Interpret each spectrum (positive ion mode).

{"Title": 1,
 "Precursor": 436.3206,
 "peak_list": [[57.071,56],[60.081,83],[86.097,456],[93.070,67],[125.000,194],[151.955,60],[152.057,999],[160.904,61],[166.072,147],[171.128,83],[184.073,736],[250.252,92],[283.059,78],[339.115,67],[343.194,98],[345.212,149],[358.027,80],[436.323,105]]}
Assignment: By mass alone: 93.070 C7H9+, 86.097 C5H12N+, 60.081 C3H10N+. Eluted at 1047 s.

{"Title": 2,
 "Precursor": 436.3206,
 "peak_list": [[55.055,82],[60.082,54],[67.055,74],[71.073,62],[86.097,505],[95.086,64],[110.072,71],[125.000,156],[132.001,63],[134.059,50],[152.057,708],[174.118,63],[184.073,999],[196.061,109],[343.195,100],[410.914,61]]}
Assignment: By mass alone: 110.072 C5H8N3+, 95.086 C7H11+, 86.097 C5H12N+, 67.055 C5H7+, 60.082 C3H10N+. Eluted at 1033 s.

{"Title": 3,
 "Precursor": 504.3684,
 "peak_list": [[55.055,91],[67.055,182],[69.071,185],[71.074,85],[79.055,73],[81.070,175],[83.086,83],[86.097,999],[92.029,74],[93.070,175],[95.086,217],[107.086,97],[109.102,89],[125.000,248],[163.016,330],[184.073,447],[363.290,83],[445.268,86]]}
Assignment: By mass alone: 109.102 C8H13+, 107.086 C8H11+, 95.086 C7H11+, 93.070 C7H9+, 86.097 C5H12N+, 83.086 C6H11+, 81.070 C6H9+, 79.055 C6H7+, 69.071 C5H9+, 67.055 C5H7+. Eluted at 1042 s.

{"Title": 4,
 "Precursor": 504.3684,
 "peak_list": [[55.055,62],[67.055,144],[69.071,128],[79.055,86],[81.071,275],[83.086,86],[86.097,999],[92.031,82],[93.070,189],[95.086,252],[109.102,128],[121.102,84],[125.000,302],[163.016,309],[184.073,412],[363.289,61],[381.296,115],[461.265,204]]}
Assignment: By mass alone: 121.102 C9H13+, 109.102 C8H13+, 95.086 C7H11+, 93.070 C7H9+, 86.097 C5H12N+, 83.086 C6H11+, 81.071 C6H9+, 79.055 C6H7+, 69.071 C5H9+, 67.055 C5H7+, 55.055 C4H7+. Eluted at 1035 s.

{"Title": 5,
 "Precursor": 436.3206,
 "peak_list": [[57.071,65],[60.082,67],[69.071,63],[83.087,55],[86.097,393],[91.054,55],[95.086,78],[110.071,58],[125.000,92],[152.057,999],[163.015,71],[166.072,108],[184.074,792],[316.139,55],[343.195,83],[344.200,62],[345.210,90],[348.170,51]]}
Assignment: By mass alone: 166.072 C6H8N5O+, 95.086 C7H11+, 91.054 C7H7+, 86.097 C5H12N+, 57.071 C4H9+. Eluted at 1044 s.

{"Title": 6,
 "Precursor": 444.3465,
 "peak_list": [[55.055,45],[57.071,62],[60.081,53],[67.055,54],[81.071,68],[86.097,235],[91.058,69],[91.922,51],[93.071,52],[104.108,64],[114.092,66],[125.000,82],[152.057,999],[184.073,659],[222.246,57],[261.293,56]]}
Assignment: By mass alone: 114.092 C6H12NO+, 104.108 C5H14NO+, 93.071 C7H9+, 86.097 C5H12N+, 67.055 C5H7+, 60.081 C3H10N+. Eluted at 1043 s.

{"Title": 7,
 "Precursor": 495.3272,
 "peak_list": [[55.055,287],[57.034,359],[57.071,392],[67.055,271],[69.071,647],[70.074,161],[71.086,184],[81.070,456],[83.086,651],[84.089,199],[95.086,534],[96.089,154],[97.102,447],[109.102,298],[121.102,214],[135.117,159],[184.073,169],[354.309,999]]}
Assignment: Losses from the precursor: C2H8NO4P to 354.309. By mass alone: 135.117 C10H15+, 121.102 C9H13+, 109.102 C8H13+, 97.102 C7H13+, 95.086 C7H11+, 83.086 C6H11+, 81.070 C6H9+, 71.086 C5H11+, 69.071 C5H9+, 67.055 C5H7+, 57.071 C4H9+. Eluted at 1035 s.

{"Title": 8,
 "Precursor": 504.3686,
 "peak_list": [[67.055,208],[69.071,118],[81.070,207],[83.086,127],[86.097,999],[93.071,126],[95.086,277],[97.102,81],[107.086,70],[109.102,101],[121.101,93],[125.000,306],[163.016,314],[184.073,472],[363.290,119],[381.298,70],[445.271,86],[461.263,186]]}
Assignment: By mass alone: 121.101 C9H13+, 109.102 C8H13+, 107.086 C8H11+, 97.102 C7H13+, 95.086 C7H11+, 93.071 C7H9+, 86.097 C5H12N+, 83.086 C6H11+, 81.070 C6H9+, 69.071 C5H9+, 67.055 C5H7+. Eluted at 1036 s.

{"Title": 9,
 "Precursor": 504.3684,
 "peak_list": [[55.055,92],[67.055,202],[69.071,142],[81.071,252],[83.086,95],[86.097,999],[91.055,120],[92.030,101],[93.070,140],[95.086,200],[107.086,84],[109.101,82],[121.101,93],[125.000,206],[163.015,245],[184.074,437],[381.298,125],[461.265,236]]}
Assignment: By mass alone: 121.101 C9H13+, 109.101 C8H13+, 107.086 C8H11+, 95.086 C7H11+, 93.070 C7H9+, 91.055 C7H7+, 86.097 C5H12N+, 83.086 C6H11+, 81.071 C6H9+, 69.071 C5H9+, 67.055 C5H7+. Eluted at 1035 s.

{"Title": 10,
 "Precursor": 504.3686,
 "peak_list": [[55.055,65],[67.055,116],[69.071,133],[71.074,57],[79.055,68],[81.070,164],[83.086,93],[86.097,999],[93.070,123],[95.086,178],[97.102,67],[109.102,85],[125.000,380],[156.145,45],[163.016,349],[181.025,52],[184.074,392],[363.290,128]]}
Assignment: By mass alone: 109.102 C8H13+, 97.102 C7H13+, 95.086 C7H11+, 93.070 C7H9+, 86.097 C5H12N+, 83.086 C6H11+, 81.070 C6H9+, 79.055 C6H7+, 69.071 C5H9+, 67.055 C5H7+, 55.055 C4H7+. Eluted at 1042 s.

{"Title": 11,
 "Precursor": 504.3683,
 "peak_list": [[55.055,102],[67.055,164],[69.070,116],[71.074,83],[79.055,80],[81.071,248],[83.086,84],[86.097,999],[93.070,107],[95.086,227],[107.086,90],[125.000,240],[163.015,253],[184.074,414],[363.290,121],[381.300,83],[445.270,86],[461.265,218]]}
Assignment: By mass alone: 107.086 C8H11+, 95.086 C7H11+, 93.070 C7H9+, 86.097 C5H12N+, 83.086 C6H11+, 81.071 C6H9+, 79.055 C6H7+, 69.070 C5H9+, 67.055 C5H7+. Eluted at 1035 s.

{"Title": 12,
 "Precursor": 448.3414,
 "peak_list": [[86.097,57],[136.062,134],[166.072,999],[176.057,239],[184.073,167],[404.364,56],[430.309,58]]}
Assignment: By mass alone: 166.072 C6H8N5O+, 136.062 C5H6N5+, 86.097 C5H12N+. Eluted at 1030 s.

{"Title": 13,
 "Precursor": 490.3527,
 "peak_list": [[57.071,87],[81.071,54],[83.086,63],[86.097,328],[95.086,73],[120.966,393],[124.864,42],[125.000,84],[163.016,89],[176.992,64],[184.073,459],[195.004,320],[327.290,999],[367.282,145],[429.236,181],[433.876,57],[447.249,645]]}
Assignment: By mass alone: 95.086 C7H11+, 86.097 C5H12N+, 83.086 C6H11+, 81.071 C6H9+. Eluted at 1031 s.

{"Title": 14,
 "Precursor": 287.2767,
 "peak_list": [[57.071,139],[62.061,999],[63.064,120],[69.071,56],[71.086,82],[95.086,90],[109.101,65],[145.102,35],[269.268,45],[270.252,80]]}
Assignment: By mass alone: 71.086 C5H11+, 69.071 C5H9+, 62.061 C2H8NO+. Eluted at 1039 s.

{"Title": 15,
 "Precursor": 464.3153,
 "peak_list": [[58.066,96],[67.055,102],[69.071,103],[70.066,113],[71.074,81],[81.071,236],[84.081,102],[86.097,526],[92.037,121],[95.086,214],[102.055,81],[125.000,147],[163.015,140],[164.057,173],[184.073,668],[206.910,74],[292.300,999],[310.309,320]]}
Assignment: Likely the lipid LPE O-18:2 (C23H46NO6P, [M+H]+). This scan alone may not settle the call. Confidence 0.85. Eluted at 1038 s.
Peak formulas, by exact mass: 58.066 C3H8N+; 67.055 C5H7+; 69.071 C5H9+; 70.066 C4H8N+; 81.071 C6H9+; 84.081 C5H10N+; 86.097 C5H12N+; 95.086 C7H11+; 102.055 C4H8NO2+; 125.000 C2H6O4P+; 163.015 C5H8O4P+; 292.300 C20H38N+ (C3H9O6P lost)

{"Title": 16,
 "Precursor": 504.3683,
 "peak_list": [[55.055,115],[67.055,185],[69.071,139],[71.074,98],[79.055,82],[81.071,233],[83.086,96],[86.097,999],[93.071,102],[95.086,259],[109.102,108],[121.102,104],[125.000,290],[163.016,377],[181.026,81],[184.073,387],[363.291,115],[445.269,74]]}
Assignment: By mass alone: 121.102 C9H13+, 95.086 C7H11+, 86.097 C5H12N+, 81.071 C6H9+, 79.055 C6H7+. Eluted at 1042 s.

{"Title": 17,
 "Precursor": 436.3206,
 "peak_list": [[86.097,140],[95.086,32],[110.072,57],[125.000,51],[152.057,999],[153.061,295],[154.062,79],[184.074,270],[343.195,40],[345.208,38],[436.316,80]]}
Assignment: By mass alone: 154.062 C6H8N3O2+, 110.072 C5H8N3+, 86.097 C5H12N+. Eluted at 1040 s.

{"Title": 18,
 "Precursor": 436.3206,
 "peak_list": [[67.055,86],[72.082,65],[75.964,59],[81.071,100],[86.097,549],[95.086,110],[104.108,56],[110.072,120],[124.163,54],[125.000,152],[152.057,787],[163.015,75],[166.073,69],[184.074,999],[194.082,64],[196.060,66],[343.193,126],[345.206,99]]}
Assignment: By mass alone: 110.072 C5H8N3+, 95.086 C7H11+, 86.097 C5H12N+, 81.071 C6H9+, 72.082 C4H10N+, 67.055 C5H7+. Eluted at 1033 s.

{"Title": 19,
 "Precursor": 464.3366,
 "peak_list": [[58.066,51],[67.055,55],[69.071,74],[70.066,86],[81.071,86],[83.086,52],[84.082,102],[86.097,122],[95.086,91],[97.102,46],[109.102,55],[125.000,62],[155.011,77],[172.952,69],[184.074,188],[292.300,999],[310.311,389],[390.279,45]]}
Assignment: Candidate ion formulas, none certain: C27H46NO5+ (85% of fragment height). If C27H46NO5+: main product ions: 310.311 C20H40NO+, 292.300 C20H38N+, 109.102 C8H13+, 97.102 C7H13+, 95.086 C7H11+, 86.097 C5H12N+, 84.082 C5H10N+, 83.086 C6H11+, 81.071 C6H9+, 70.066 C4H8N+, 69.071 C5H9+, 67.055 C5H7+, 58.066 C3H8N+. Eluted at 1034 s.

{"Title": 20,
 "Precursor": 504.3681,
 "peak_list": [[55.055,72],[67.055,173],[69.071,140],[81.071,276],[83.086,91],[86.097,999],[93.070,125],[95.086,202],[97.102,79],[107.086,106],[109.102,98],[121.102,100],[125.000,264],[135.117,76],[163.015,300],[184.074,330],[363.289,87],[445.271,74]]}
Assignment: By mass alone: 135.117 C10H15+, 121.102 C9H13+, 109.102 C8H13+, 107.086 C8H11+, 97.102 C7H13+, 95.086 C7H11+, 93.070 C7H9+, 86.097 C5H12N+, 83.086 C6H11+, 81.071 C6H9+, 67.055 C5H7+. Eluted at 1041 s.

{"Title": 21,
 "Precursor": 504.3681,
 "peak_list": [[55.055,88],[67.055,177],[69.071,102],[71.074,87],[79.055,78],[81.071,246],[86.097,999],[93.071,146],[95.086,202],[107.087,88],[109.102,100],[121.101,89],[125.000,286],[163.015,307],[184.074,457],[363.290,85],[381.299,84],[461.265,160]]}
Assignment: By mass alone: 121.101 C9H13+, 109.102 C8H13+, 95.086 C7H11+, 93.071 C7H9+, 86.097 C5H12N+, 81.071 C6H9+, 67.055 C5H7+. Eluted at 1035 s.

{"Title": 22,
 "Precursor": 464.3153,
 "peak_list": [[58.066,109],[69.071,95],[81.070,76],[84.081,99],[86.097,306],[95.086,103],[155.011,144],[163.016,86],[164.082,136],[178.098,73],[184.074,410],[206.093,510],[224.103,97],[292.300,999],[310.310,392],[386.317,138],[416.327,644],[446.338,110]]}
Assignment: A weak lead: LPE O-18:2, C23H46NO6P, [M+H]+. Confidence 0.68. Eluted at 1045 s.
Peak formulas, by exact mass: 58.066 C3H8N+; 69.071 C5H9+; 81.070 C6H9+; 84.081 C5H10N+; 86.097 C5H12N+; 95.086 C7H11+; 155.011 C3H8O5P+; 163.016 C5H8O4P+; 292.300 C20H38N+ (C3H9O6P lost)

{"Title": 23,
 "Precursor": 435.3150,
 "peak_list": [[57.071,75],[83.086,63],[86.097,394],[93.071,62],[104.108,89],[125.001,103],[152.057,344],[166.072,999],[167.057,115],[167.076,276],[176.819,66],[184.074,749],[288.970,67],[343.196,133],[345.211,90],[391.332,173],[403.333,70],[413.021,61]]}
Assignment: By mass alone: 104.108 C5H14NO+, 86.097 C5H12N+, 83.086 C6H11+. Eluted at 1047 s.

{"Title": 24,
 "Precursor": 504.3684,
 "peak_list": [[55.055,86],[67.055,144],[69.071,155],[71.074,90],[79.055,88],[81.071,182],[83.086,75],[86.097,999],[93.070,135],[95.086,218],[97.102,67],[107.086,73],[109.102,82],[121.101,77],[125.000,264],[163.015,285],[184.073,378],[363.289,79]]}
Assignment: By mass alone: 121.101 C9H13+, 109.102 C8H13+, 107.086 C8H11+, 97.102 C7H13+, 95.086 C7H11+, 93.070 C7H9+, 86.097 C5H12N+, 83.086 C6H11+, 81.071 C6H9+, 79.055 C6H7+, 69.071 C5H9+, 67.055 C5H7+, 55.055 C4H7+. Eluted at 1042 s.

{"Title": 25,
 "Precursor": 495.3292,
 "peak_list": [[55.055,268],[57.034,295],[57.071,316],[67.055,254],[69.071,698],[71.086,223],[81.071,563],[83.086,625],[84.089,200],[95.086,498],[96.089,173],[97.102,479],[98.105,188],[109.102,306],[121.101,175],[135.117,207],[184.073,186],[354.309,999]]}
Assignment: By mass alone: 135.117 C10H15+, 121.101 C9H13+, 109.102 C8H13+, 97.102 C7H13+, 95.086 C7H11+, 83.086 C6H11+, 81.071 C6H9+, 71.086 C5H11+, 69.071 C5H9+, 67.055 C5H7+, 57.071 C4H9+. Eluted at 1035 s.

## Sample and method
Organism or sample type: Caenorhabditis elegans
MS platform: Q Exactive HF
Preparation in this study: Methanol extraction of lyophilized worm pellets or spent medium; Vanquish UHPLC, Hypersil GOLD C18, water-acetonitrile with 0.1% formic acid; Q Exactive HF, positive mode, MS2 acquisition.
Material: worm body (endo-metabolome)
Genotype: wild type (N2)
Method: MS2 acquisition: prm
Dataset: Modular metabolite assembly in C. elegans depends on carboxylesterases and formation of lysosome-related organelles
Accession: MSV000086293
